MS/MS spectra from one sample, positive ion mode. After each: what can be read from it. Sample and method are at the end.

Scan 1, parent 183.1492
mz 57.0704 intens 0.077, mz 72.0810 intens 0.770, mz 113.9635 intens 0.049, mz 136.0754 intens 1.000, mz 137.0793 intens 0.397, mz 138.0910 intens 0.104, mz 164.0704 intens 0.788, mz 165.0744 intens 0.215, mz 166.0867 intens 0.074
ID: Composition C10H19N2O+; not identified further. Much of the strong signal is not assigned to this ion. It comes off at 3.4 min.

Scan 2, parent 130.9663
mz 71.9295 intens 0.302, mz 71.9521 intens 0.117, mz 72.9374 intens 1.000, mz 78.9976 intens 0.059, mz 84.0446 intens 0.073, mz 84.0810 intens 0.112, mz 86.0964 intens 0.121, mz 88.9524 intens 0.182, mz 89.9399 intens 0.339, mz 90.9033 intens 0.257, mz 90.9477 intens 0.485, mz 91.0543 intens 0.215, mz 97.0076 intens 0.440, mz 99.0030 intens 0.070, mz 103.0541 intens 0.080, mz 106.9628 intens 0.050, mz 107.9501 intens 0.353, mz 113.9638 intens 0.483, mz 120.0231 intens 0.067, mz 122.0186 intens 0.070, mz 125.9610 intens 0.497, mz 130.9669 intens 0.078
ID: Reads as inorganic or metal-containing ion. It comes off at 3.3 min.

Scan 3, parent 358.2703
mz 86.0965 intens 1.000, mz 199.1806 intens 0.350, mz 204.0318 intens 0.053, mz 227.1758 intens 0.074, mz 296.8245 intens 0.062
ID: Ion C18H36N3O4+, likely [M+H]+ of C18H35N3O4; structure open. It comes off at 3.1 min.
Structure candidates for C18H35N3O4 [M+H]+, most likely first: Leu-leu-leu, CC(C)CC(N)C(=O)NC(CC(C)C)C(=O)NC(CC(C)C)C(=O)O, p=0.15; Ile-Ile-Ile, CCC(C)C(N)C(=O)NC(C(=O)NC(C(=O)O)C(C)CC)C(C)CC, p=0.04; other, p=0.81
Fragment ions: 86.0965 C5H12N+; 199.1806 C11H23N2O+; 227.1758 C12H23N2O2+

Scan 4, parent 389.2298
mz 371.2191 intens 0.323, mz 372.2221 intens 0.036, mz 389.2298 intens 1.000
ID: Tentatively Arbaprostil, CCCCCC(C)(O)C=CC1C(O)CC(=O)C1CC=CCCCC(=O)O (C21H34O5, [M+Na]+). It comes off at 3.4 min.
Structure candidates for C21H34O5 [M+Na]+, most likely first: Arbaprostil, CCCCCC(C)(O)C=CC1C(O)CC(=O)C1CC=CCCCC(=O)O, p=0.65; Prostaglandin E2 methyl ester, CCCCCC(O)C=CC1C(O)CC(=O)C1CC=CCCCC(=O)OC, p=0.04; CCCCCC(O)C=CC1C(CCCCCCC(=O)O)=C(C=O)CC1O, p=0.03; other, p=0.28
Fragment ions: 371.2191 C21H32NaO4+ (loss of H2O); 389.2298 precursor

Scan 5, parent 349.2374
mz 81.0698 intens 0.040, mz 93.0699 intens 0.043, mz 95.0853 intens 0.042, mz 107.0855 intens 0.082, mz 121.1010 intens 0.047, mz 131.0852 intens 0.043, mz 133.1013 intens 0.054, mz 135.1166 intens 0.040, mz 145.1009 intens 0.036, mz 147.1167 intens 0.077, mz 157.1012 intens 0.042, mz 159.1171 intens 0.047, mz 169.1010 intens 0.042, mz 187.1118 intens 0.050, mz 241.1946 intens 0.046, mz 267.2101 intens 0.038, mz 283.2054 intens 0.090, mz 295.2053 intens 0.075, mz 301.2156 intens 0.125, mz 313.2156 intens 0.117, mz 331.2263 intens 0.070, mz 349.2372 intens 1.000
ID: Tentatively Alfadolone, CC12CC(=O)C3C(CCC4CC(O)CCC43C)C1CCC2C(=O)CO (C21H32O4, [M+H]+). Likely class: Steroids and steroid derivatives. It comes off at 3.4 min.
Structure candidates for C21H32O4 [M+H]+, most likely first: Alfadolone, CC12CC(=O)C3C(CCC4CC(O)CCC43C)C1CCC2C(=O)CO, p=0.61; CC(=O)C1(O)CCC2C3CCC4CC(O)CCC4(C)C3C(=O)CC21C, p=0.07; CC12CCCCC1CCC1C2C2CC3(C(O)O2)C(C(=O)CO)CCC13, p=0.05; CC12CCC(O)CC1CCC1C2C(=O)CC2(C)C1CCC(=O)C2(C)O, p=0.04; other, p=0.23
Fragment ions: 81.0698 C6H9+; 93.0699 C7H9+; 95.0853 C7H11+; 107.0855 C8H11+; 121.1010 C9H13+; 131.0852 C10H11+; 133.1013 C10H13+; 135.1166 C10H15+; 145.1009 C11H13+; 147.1167 C11H15+; 157.1012 C12H13+; 159.1171 C12H15+; 169.1010 C13H13+; 187.1118 C13H15O+; 241.1946 C18H25+; 267.2101 C20H27+ (loss of CH6O4); 283.2054 C20H27O+ (loss of CH6O3); 295.2053 C21H27O+ (loss of 3 H2O); 301.2156 C20H29O2+ (loss of CH4O2); 313.2156 C21H29O2+ (loss of 2 H2O); 331.2263 C21H31O3+ (loss of H2O); 349.2372 precursor

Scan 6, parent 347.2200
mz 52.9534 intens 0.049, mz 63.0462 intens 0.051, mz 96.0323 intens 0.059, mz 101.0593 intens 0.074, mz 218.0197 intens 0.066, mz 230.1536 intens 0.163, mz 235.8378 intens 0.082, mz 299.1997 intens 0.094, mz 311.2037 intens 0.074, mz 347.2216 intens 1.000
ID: Composition C21H31O4+; not identified further. A better scan would help confirm this. It comes off at 3.5 min.

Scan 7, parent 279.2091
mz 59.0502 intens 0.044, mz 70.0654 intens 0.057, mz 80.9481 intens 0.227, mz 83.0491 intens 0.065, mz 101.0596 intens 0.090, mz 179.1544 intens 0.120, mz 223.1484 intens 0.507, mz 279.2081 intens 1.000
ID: Small ions: 70.0654 C4H8N+. It comes off at 3.3 min.

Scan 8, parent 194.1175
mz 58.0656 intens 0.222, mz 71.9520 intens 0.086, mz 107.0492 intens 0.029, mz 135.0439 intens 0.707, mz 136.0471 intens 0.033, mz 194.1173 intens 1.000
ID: Tentatively (4-carboxyphenyl)methyl-trimethylazanium, C[N+](C)(C)Cc1ccc(C(=O)O)cc1 (C11H16NO2, [M]+). It comes off at 3.4 min.
Structure candidates for C11H16NO2 [M]+, most likely first: (4-carboxyphenyl)methyl-trimethylazanium, C[N+](C)(C)Cc1ccc(C(=O)O)cc1, p=0.57; (3-carboxyphenyl)methyl-trimethylazanium, C[N+](C)(C)Cc1cccc(C(=O)O)c1, p=0.06; other, p=0.37
Fragment ions: 58.0656 C3H8N+; 107.0492 C7H7O+ (loss of C4H9NO); 135.0439 C8H7O2+ (loss of C3H9N); 194.1173 precursor

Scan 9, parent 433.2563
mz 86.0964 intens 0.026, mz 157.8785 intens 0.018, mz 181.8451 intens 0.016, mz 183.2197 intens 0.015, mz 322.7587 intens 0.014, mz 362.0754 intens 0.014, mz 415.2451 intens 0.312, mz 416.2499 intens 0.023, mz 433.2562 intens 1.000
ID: Tentatively ornoprostil, CCCCC(C)CC(O)C=CC1C(O)CC(=O)C1CC(=O)CCCCC(=O)OC (C23H38O6, [M+Na]+). It comes off at 3.1 min.
Structure candidates for C23H38O6 [M+Na]+, most likely first: ornoprostil, CCCCC(C)CC(O)C=CC1C(O)CC(=O)C1CC(=O)CCCCC(=O)OC, p=0.53; other, p=0.47
Fragment ions: 415.2451 C23H36NaO5+ (loss of H2O); 433.2562 precursor

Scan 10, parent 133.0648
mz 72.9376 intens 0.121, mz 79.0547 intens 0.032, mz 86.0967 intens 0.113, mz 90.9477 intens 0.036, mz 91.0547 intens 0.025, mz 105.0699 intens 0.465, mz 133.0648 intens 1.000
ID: Neutral losses: CO to 105.0699. Small ions: 105.0699 C8H9+, 91.0547 C7H7+, 86.0967 C5H12N+, 79.0547 C6H7+. It comes off at 3.3 min.

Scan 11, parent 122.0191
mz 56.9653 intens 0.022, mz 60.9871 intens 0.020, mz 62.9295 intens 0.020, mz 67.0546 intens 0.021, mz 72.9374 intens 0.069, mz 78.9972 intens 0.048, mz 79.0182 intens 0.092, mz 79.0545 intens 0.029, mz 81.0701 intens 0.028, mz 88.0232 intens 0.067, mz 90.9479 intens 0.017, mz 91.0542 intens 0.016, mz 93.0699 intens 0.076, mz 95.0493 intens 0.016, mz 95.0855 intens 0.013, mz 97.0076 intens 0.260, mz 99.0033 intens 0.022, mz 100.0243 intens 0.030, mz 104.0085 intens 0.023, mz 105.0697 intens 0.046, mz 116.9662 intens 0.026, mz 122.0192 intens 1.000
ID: No confident match or formula. It comes off at 3.3 min.

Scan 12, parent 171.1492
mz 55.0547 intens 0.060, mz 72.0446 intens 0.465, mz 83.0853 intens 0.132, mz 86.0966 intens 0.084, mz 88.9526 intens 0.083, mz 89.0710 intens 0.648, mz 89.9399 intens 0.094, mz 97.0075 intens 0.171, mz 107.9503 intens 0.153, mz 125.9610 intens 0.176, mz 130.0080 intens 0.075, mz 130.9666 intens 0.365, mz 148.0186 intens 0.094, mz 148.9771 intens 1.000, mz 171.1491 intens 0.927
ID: Best ion formula, uncertain: C9H19N2O+. It comes off at 3.1 min.

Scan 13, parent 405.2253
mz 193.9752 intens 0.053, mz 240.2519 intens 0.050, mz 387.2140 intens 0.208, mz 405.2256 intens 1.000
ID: Ion C21H34NaO6+, likely [M+Na]+ of C21H34O6; structure open. A better scan would help confirm this. It comes off at 3.2 min.
Structure candidates for C21H34O6 [M+Na]+, most likely first: Sarcostin, CC(O)C1(O)CCC2(O)C3(O)CC=C4CC(O)CCC4(C)C3CC(O)C12C, p=0.13; CC(O)C1(O)CCC2(O)C3CC=C4CC(O)CCC4(C)C3C(O)C2(O)C1C, p=0.03; other, p=0.84
Fragment ions: 387.2140 C21H32NaO5+ (loss of H2O); 405.2256 precursor

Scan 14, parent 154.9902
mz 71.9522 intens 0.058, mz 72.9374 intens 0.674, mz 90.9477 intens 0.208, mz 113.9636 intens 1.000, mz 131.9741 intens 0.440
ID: Reads as inorganic or metal-containing ion. It comes off at 3.1 min.

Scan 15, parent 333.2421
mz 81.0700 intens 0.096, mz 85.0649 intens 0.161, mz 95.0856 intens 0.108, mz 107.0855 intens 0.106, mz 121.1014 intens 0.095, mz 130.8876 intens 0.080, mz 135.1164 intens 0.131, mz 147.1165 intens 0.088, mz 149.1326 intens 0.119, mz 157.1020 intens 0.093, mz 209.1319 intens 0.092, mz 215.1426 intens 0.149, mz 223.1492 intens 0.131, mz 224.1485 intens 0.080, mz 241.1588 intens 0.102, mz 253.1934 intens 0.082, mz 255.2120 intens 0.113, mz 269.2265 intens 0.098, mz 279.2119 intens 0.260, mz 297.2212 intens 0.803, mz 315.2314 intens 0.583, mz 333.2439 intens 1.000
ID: [M+H]+ of C21H32O3; a weak lead is Alfaxalone, CC(=O)C1CCC2C3CCC4CC(O)CCC4(C)C3C(=O)CC12C or something close to it. Likely class: Steroids and steroid derivatives. It comes off at 3.3 min.
Structure candidates for C21H32O3 [M+H]+, most likely first: Alfaxalone, CC(=O)C1CCC2C3CCC4CC(O)CCC4(C)C3C(=O)CC12C, p=0.45; CC(=O)C1CCC2C3CCC4CC(O)CCC4(C)C3C3OC3C12C, p=0.07; CC(=O)C1CCC2C3CCC4CC(O)CCC4(C)C34OC4CC12C, p=0.05; CC1OC2C(=O)C3C(CCC4CC(O)CCC43C)C3CCC1C23C, p=0.05; CC(=O)C1CCC2C3CCC4CCC(O)CC4(C)C3C(=O)CC12C, p=0.05; other, p=0.33
Fragment ions: 81.0700 C6H9+; 85.0649 C5H9O+; 95.0856 C7H11+; 107.0855 C8H11+; 121.1014 C9H13+; 135.1164 C10H15+; 147.1165 C11H15+; 149.1326 C11H17+; 157.1020 C12H13+; 215.1426 C15H19O+; 269.2265 C20H29+ (loss of CH2O2 + H2O); 297.2212 C21H29O+ (loss of 2 H2O); 315.2314 C21H31O2+ (loss of H2O); 333.2439 precursor

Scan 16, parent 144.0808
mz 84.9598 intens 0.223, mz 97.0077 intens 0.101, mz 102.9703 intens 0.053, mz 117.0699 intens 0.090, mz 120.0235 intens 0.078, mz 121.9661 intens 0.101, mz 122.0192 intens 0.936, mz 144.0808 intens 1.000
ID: Composition C10H10N+; not identified further. May be an in-source fragment. Much of the strong signal is not assigned to this ion. It comes off at 3.3 min.

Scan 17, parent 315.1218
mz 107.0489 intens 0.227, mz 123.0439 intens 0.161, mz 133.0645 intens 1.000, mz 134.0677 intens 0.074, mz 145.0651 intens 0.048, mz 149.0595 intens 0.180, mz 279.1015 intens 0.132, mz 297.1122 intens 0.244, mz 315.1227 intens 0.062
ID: [M+H]+ of C18H18O5; a weak lead is 6-Hydroxyenterolactone, O=C1OCC(Cc2cccc(O)c2)C1Cc1cc(O)ccc1O or something close to it. It comes off at 3.6 min.
Structure candidates for C18H18O5 [M+H]+, most likely first: 5-Hydroxyenterolactone, O=C1OCC(Cc2cccc(O)c2)C1Cc1cc(O)cc(O)c1, p=0.26; 4'-Hydroxyenterolactone, O=C1OCC(Cc2ccc(O)c(O)c2)C1Cc1cccc(O)c1, p=0.10; 4-Hydroxyenterolactone, O=C1OCC(Cc2cccc(O)c2)C1Cc1ccc(O)c(O)c1, p=0.08; 6'-Hydroxyenterolactone, O=C1OCC(Cc2cc(O)ccc2O)C1Cc1cccc(O)c1, p=0.04; 6-Hydroxyenterolactone, O=C1OCC(Cc2cccc(O)c2)C1Cc1cc(O)ccc1O, p=0.04; other, p=0.48
Fragment ions: 107.0489 C7H7O+; 123.0439 C7H7O2+; 133.0645 C9H9O+; 145.0651 C10H9O+; 149.0595 C9H9O2+; 279.1015 C18H15O3+ (loss of 2 H2O); 297.1122 C18H17O4+ (loss of H2O); 315.1227 precursor

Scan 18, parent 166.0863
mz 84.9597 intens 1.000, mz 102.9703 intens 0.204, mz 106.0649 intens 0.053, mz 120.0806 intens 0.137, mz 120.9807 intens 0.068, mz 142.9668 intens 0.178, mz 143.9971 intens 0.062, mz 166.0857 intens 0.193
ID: Composition C9H12NO2+; not identified further. Much of the strong signal is not assigned to this ion. It comes off at 3.5 min.

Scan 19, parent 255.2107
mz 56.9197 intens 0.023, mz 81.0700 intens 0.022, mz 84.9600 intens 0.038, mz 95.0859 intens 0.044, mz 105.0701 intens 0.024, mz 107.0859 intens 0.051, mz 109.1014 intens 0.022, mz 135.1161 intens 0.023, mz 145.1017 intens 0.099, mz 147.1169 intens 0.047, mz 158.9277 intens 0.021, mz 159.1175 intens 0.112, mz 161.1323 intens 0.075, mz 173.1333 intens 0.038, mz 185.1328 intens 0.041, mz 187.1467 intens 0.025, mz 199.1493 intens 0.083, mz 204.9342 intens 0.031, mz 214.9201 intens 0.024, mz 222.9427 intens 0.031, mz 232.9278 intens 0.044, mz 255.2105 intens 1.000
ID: [M+H-2H2O]+ of C19H30O2; a weak lead is androst-5-en-3beta,17beta-diol, CC12CCC(O)CC1=CCC1C2CCC2(C)C(O)CCC12 or something close to it. It comes off at 3.5 min.
Structure candidates for C19H30O2 [M+H-2H2O]+, most likely first: androst-5-en-3beta,17beta-diol, CC12CCC(O)CC1=CCC1C2CCC2(C)C(O)CCC12, p=0.38; CC12C=CCC1C1C(O)CC3CC(O)CCC3(C)C1CC2, p=0.13; Cetadiol, CC12CCC3C(CC=C4CC(O)CCC43C)C1CC(O)C2, p=0.05; other, p=0.44
Fragment ions: 81.0700 C6H9+; 95.0859 C7H11+; 105.0701 C8H9+; 107.0859 C8H11+; 109.1014 C8H13+; 135.1161 C10H15+; 145.1017 C11H13+; 147.1169 C11H15+; 159.1175 C12H15+ (loss of C7H12); 161.1323 C12H17+ (loss of C7H10); 173.1333 C13H17+ (loss of C6H10); 185.1328 C14H17+ (loss of C5H10); 255.2105 precursor

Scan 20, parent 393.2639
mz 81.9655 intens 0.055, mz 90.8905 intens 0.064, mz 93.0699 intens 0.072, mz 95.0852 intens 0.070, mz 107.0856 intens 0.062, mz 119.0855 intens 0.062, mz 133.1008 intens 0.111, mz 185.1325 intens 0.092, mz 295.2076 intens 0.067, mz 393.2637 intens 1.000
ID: Best ion formula, uncertain: C23H37O5+. A better scan would help confirm this. It comes off at 3.1 min.
Structure candidates for C23H36O5 [M+H]+, most likely first: CC12CCC(O)CC1CCC1C2CCC2(C)C1CCC21OCOC12COCO2, p=0.10; CC12CCC3C(CCC4CC5(CCC43CO)OCCO5)C1CCC21COCO1, p=0.06; CC(CCC(=O)O)C1CCC2C(C=O)C(C3(C)CCC(O)CC3=O)CCC12C, p=0.05; other, p=0.79
Fragment ions: 93.0699 C7H9+; 95.0852 C7H11+; 107.0856 C8H11+; 119.0855 C9H11+; 133.1008 C10H13+; 185.1325 C14H17+; 393.2637 precursor

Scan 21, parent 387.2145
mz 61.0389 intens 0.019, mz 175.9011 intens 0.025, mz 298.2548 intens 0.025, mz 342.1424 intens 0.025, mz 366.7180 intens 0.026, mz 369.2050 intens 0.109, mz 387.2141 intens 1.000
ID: Best ion formula, uncertain: C21H32NaO5+. It comes off at 3.5 min.

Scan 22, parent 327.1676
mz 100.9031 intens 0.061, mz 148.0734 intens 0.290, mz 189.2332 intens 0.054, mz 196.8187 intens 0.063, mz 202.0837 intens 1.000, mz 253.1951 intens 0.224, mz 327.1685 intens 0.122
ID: Best ion formula, uncertain: C17H24N2NaO3+. It comes off at 3.3 min.
Fragment ions: 148.0734 C7H11NNaO+; 202.0837 C10H13NNaO2+; 327.1685 precursor

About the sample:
Source: Rattus
Mass spectrometer: Q Exactive
Preparation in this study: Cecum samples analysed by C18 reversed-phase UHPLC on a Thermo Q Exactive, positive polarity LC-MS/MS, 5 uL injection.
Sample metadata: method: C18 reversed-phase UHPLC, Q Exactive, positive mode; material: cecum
Study: SEED - Rat Cecum
